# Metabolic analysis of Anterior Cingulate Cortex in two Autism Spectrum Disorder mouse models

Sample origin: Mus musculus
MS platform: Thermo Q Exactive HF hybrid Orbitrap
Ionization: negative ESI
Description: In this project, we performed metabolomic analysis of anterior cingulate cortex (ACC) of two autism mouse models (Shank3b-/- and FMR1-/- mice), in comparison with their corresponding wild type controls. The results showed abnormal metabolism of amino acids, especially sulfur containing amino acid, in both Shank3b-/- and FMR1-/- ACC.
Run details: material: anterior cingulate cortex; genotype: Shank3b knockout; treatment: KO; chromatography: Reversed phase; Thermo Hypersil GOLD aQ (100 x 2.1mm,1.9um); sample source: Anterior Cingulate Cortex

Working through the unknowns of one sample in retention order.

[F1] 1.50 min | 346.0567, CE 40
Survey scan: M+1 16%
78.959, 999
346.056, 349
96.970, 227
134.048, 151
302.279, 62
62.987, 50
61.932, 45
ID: Likely adenosine 5'-monophosphate, Nc1ncnc2c1ncn2C1OC(COP(=O)(O)O)C(O)C1O (C10H14N5O7P, [M-H]-). Class: Purine nucleotides. Confidence 0.85.
Ranked candidates for C10H14N5O7P [M-H]-: adenosine 5'-monophosphate, Nc1ncnc2c1ncn2C1OC(COP(=O)(O)O)C(O)C1O (85%); none of these (15%)
Assigned peaks: 346.056 C10H13N5O7P- (precursor); 134.048 C5H4N5- deprotonated adenine; 96.970 H2O4P- dihydrogen phosphate; 78.959 O3P- metaphosphate

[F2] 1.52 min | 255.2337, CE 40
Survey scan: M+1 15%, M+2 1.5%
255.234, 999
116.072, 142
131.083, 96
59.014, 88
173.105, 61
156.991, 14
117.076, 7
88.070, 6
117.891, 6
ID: C16H31O2-; most likely C16H32O2 as [M-H]-. No structure assigned.

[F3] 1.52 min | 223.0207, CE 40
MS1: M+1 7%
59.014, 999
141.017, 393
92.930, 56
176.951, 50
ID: Reads as salt cluster ion (C6H9O6Na2-). Confidence 0.96.

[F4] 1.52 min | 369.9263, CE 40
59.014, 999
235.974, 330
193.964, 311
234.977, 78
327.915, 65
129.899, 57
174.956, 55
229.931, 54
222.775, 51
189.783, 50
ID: Likely inorganic or metal-containing ion. Confidence 0.80.

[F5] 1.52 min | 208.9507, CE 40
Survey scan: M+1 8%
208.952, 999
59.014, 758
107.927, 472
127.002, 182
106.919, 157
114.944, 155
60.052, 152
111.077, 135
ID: Likely inorganic or metal-containing ion. This scan alone may not settle the call. Confidence 0.78.

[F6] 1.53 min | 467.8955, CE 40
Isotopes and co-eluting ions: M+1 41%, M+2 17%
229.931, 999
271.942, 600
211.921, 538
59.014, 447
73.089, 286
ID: Likely inorganic or metal-containing ion. Confidence 0.65.

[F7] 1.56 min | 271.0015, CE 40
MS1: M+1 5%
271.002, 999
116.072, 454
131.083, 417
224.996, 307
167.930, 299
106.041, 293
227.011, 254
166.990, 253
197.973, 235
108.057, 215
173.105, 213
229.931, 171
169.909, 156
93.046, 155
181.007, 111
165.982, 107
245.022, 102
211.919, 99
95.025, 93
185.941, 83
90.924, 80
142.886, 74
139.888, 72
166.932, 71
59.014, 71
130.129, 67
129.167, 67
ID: Losses from the precursor: CO2 to 227.011, CH2O2 to 224.996.

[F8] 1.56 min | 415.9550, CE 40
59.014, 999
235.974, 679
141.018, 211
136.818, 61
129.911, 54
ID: Reads as salt cluster ion (C8H14NO10PNaK2-). Confidence 0.92.

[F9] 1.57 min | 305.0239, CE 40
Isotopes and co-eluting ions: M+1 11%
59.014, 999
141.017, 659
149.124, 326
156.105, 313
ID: Reads as salt cluster ion (C8H12O8Na3-). This scan alone may not settle the call. Confidence 0.95.

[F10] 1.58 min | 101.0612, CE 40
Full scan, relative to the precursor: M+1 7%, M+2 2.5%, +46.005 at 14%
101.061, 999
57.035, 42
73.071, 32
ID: C5H9O2-; most likely C5H10O2 as [M-H]-. No structure assigned. This scan alone may not settle the call. Confidence 0.92.
Ranked candidates for C5H10O2 [M-H]-: Pivalic acid, CC(C)(C)C(=O)O (28%); isovalerate, CC(C)CC(=O)O (15%); 2-methylbutanoate, CCC(C)C(=O)O (12%); none of these (45%)
Assigned peaks: 101.061 C5H9O2- (precursor); 57.035 C3H5O- (C2H4O lost)

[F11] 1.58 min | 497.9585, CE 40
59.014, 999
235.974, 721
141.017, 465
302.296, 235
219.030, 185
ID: Reads as salt cluster ion (C10H17NO12PNa2K2-). Confidence 0.69.

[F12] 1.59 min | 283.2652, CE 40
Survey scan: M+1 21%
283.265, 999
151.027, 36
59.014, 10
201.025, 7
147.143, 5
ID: C18H35O2-; most likely C18H36O2 as [M-H]-. No structure assigned.

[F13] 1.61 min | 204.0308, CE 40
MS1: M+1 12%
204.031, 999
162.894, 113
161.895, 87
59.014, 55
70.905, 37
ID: Likely inorganic or metal-containing ion. Confidence 0.80.

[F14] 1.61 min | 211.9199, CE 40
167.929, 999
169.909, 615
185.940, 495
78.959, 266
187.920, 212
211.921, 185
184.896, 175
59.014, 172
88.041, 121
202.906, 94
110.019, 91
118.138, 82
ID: Likely inorganic or metal-containing ion. Confidence 0.80.

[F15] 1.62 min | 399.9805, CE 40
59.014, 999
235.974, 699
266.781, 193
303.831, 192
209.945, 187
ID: Likely inorganic or metal-containing ion. Confidence 0.65.
